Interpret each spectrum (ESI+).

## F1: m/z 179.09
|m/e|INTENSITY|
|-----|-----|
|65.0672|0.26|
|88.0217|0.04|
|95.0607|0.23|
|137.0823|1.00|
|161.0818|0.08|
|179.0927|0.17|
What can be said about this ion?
By mass alone: 137.0823 C6H9N4+, 95.0607 C5H7N2+. No confident formula. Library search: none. tR 0.6 min.

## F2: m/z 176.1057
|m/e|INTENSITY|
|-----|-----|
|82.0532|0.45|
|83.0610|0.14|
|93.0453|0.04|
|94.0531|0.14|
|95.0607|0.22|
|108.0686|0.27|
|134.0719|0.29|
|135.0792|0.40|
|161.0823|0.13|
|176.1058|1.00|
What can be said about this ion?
By mass alone: 161.0823 C8H9N4+, 134.0719 C7H8N3+. No confident formula. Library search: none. tR 0.6 min.

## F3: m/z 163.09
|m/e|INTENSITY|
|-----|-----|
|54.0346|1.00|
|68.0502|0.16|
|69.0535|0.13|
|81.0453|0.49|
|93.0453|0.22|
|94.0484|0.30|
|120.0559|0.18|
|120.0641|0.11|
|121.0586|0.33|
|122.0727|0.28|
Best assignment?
No confident formula. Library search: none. tR 0.6 min.

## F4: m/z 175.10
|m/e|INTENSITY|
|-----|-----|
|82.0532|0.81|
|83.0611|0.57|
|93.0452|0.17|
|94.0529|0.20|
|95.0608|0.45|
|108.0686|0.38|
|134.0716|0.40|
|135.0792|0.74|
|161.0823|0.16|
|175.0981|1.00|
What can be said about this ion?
By mass alone: 134.0716 C7H8N3+, 95.0608 C5H7N2+, 93.0452 C5H5N2+, 83.0611 C4H7N2+. No confident formula. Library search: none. tR 0.6 min.

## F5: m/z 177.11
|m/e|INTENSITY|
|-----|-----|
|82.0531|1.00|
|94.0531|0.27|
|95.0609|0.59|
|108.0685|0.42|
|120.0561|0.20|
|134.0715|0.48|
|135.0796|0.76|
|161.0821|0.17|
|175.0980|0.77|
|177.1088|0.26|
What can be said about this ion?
By mass alone: 95.0609 C5H7N2+. No confident formula. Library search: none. tR 0.6 min.

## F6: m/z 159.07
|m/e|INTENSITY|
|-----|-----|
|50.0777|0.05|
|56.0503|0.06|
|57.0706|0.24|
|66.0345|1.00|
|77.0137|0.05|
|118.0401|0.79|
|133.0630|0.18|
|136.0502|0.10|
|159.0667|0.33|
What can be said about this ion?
By mass alone: 66.0345 C4H4N+, 57.0706 C4H9+. No confident formula. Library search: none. tR 0.6 min.

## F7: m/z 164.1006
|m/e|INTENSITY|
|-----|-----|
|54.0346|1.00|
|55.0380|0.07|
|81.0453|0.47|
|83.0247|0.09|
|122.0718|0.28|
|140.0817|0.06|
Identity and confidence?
No confident formula. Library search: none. tR 0.6 min.

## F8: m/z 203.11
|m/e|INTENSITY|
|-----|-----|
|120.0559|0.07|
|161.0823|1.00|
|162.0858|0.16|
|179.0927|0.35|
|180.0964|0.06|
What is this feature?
No confident formula. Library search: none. tR 0.6 min.

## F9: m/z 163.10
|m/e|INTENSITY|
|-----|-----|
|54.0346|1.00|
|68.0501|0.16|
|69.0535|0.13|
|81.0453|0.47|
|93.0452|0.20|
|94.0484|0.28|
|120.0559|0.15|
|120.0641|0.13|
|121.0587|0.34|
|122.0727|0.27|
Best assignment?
By mass alone: 120.0559 C6H6N3+, 93.0452 C5H5N2+, 81.0453 C4H5N2+, 68.0501 C4H6N+. No confident formula. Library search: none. tR 0.6 min.

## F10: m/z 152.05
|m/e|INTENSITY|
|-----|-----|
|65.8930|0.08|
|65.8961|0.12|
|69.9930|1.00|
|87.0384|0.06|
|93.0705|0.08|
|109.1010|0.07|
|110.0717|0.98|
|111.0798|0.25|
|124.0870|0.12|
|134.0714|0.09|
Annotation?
No confident formula. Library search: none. tR 0.6 min.

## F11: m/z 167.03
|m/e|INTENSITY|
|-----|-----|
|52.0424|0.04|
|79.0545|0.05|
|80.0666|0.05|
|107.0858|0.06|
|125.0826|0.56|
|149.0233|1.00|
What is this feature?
No confident formula. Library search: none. tR 0.7 min.

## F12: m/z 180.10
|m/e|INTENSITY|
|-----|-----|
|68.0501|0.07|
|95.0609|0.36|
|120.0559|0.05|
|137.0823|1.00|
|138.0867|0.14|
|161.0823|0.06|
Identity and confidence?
By mass alone: 137.0823 C6H9N4+, 120.0559 C6H6N3+, 68.0501 C4H6N+. No confident formula. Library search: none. tR 0.7 min.

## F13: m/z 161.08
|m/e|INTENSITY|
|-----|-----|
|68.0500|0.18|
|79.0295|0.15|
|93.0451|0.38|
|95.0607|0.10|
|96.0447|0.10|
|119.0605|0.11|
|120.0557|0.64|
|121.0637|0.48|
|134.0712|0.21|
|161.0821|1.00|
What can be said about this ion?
By mass alone: 96.0447 C5H6NO+, 95.0607 C5H7N2+, 93.0451 C5H5N2+, 79.0295 C4H3N2+, 68.0500 C4H6N+. No confident formula. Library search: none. tR 0.8 min.

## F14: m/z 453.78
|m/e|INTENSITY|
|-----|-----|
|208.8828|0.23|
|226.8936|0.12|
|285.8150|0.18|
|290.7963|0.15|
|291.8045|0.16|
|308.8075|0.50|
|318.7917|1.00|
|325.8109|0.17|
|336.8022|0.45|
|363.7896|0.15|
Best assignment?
Likely inorganic or metal-containing ion. tR 0.8 min.

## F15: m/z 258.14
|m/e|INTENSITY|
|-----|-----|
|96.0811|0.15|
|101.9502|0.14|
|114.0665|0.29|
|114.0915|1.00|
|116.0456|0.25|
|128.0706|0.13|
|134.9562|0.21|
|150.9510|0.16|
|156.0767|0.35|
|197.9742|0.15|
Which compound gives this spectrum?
By mass alone: 114.0665 C4H8N3O+. No confident formula. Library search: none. tR 0.9 min.

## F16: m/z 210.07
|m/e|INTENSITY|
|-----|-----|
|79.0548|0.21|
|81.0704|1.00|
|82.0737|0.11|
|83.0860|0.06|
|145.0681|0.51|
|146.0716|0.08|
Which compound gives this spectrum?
Best ion formula, uncertain: C8H17O2S2+. What was isolated is the M+1 isotope of that ion. tR 1.0 min.

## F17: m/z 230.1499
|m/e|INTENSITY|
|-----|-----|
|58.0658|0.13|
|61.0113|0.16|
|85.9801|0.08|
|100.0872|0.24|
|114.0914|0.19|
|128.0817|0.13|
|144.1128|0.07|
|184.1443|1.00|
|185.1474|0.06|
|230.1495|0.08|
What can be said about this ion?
By mass alone: 128.0817 C5H10N3O+, 114.0914 C6H12NO+, 100.0872 C4H10N3+, 58.0658 C3H8N+. No confident formula. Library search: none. tR 1.1 min.

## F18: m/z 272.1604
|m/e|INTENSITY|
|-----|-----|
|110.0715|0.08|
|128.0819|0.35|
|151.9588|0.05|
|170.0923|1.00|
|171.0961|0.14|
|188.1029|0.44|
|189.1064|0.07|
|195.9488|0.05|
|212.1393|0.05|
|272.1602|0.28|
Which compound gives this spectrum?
By mass alone: 170.0923 C7H12N3O2+, 128.0819 C5H10N3O+, 110.0715 C5H8N3+. No confident formula. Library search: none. tR 1.1 min.

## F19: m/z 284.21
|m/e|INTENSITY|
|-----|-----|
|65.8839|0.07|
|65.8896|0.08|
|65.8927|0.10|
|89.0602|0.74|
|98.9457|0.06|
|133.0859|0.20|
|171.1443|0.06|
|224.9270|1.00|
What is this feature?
No confident formula. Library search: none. tR 1.1 min.

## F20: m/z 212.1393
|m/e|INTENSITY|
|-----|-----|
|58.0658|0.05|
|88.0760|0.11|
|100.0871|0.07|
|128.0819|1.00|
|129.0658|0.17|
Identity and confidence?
By mass alone: 129.0658 C5H9N2O2+, 128.0819 C5H10N3O+, 100.0871 C4H10N3+, 88.0760 C4H10NO+. No confident formula. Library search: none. tR 1.2 min.

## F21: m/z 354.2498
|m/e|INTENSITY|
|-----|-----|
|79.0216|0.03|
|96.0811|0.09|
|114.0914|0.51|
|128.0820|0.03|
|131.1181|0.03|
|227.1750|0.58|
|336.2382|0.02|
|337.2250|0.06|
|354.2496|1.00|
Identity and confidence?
By mass alone: 131.1181 C6H15N2O+, 114.0914 C6H12NO+, 96.0811 C6H10N+. No confident formula. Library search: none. tR 1.2 min.

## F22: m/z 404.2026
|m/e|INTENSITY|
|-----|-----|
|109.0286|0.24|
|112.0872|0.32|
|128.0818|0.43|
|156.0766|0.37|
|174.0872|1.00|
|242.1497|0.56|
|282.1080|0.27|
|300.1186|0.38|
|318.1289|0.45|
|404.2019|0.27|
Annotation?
By mass alone: 174.0872 C6H12N3O3+, 156.0766 C6H10N3O2+, 128.0818 C5H10N3O+, 112.0872 C5H10N3+, 109.0286 C6H5O2+. No confident formula. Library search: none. tR 1.2 min.

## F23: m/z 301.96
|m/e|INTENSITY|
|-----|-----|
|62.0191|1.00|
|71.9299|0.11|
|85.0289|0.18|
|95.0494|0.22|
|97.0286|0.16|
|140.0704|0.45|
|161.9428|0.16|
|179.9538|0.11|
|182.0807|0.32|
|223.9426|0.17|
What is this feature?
Likely inorganic or metal-containing ion. A better scan would help confirm this. tR 1.2 min.

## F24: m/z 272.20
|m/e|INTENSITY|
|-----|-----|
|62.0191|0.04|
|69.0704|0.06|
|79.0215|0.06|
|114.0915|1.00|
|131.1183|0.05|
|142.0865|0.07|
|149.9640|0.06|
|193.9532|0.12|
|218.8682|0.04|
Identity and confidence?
By mass alone: 114.0915 C6H12NO+, 69.0704 C5H9+. No confident formula. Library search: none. tR 1.3 min.

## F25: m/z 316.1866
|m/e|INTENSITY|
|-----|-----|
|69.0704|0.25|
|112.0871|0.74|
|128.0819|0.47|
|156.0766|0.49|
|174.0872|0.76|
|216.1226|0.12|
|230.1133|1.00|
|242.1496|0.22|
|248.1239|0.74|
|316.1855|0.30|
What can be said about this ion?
By mass alone: 174.0872 C6H12N3O3+, 156.0766 C6H10N3O2+, 128.0819 C5H10N3O+, 112.0871 C5H10N3+, 69.0704 C5H9+. No confident formula. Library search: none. tR 1.3 min.

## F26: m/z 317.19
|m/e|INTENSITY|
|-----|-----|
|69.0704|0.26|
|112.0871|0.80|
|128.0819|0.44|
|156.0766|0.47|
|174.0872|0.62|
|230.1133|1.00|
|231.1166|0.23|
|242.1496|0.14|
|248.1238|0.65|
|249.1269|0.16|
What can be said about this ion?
By mass alone: 112.0871 C5H10N3+, 69.0704 C5H9+. No confident formula. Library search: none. tR 1.3 min.

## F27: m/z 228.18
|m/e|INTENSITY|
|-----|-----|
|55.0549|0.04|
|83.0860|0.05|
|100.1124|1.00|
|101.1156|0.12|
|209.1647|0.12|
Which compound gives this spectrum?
By mass alone: 100.1124 C6H14N+, 83.0860 C6H11+. No confident formula. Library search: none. tR 1.3 min.

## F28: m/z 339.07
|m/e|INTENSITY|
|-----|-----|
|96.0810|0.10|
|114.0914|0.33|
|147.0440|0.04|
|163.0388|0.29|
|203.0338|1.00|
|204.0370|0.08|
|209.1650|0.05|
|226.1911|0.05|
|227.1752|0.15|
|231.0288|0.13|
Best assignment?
By mass alone: 114.0914 C6H12NO+, 96.0810 C6H10N+. No confident formula. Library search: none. tR 1.4 min.

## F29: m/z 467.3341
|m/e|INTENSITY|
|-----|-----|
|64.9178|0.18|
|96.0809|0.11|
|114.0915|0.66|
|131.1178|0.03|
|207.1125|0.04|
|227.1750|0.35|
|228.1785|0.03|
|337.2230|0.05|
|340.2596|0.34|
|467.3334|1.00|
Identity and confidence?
By mass alone: 114.0915 C6H12NO+, 96.0809 C6H10N+. No confident formula. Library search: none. tR 1.5 min.

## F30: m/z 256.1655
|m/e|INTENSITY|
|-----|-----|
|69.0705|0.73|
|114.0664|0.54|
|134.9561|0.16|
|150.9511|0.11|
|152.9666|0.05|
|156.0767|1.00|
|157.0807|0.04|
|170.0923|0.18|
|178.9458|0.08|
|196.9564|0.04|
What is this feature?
By mass alone: 170.0923 C7H12N3O2+, 156.0767 C6H10N3O2+, 114.0664 C4H8N3O+, 69.0705 C5H9+. No confident formula. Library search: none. tR 1.5 min.

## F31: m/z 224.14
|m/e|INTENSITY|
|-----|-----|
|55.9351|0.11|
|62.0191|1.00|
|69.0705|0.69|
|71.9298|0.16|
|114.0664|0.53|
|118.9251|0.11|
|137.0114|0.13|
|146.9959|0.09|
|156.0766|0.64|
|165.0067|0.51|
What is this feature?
By mass alone: 156.0766 C6H10N3O2+, 114.0664 C4H8N3O+, 69.0705 C5H9+. No confident formula. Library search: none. tR 1.5 min.

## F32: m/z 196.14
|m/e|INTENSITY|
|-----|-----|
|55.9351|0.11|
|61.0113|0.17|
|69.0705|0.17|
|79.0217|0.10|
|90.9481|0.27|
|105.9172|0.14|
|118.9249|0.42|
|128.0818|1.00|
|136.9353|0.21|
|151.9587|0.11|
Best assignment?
No confident formula. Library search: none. tR 1.6 min.

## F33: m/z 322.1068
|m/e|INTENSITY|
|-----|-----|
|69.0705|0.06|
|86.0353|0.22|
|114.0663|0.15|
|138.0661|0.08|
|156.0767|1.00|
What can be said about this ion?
By mass alone: 156.0767 C6H10N3O2+, 138.0661 C6H8N3O+, 114.0663 C4H8N3O+, 69.0705 C5H9+. No confident formula. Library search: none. tR 1.6 min.

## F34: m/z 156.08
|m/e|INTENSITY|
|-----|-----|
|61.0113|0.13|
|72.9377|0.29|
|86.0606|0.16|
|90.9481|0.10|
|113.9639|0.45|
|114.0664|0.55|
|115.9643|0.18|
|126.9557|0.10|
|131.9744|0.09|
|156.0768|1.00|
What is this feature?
No confident formula. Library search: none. tR 1.6 min.

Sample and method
Source: Euphorbiaceae
MS platform: Q-Exactive Plus
Preparation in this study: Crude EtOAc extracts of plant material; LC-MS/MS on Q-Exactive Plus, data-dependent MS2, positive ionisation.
Sample: setting: New Caledonia; method: Q-Exactive Plus, ddMS2, positive mode; material: plant crude extract; extract: ethyl acetate
Data set: New Caledonian Euphorbiaceae part2
